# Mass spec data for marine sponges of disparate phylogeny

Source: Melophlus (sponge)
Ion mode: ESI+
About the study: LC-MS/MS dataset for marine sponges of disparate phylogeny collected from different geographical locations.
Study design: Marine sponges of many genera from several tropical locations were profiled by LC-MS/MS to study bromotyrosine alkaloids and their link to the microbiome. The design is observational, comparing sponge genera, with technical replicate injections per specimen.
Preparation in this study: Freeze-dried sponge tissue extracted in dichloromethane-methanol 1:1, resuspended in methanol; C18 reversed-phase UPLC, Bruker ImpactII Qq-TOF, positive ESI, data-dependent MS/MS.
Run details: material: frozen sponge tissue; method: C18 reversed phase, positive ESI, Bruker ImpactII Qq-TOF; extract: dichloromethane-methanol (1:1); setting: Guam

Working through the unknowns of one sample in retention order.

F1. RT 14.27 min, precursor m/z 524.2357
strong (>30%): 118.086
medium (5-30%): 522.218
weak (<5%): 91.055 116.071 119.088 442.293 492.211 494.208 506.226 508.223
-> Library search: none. Candidate ion formulas, none certain: C28H34N3O7+ (74% of fragment height). Fragments with one fitting formula: 118.086 C5H12NO2+.

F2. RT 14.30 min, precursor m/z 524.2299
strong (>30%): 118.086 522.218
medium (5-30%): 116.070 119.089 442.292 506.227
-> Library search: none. Formula: undetermined. Fragments with one fitting formula: 118.086 C5H12NO2+, 116.070 C5H10NO2+.

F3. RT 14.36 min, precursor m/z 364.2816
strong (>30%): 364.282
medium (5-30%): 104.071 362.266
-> Ion formula C20H39NNaO3+; adduct and structure open. This ion alone may not settle the call.
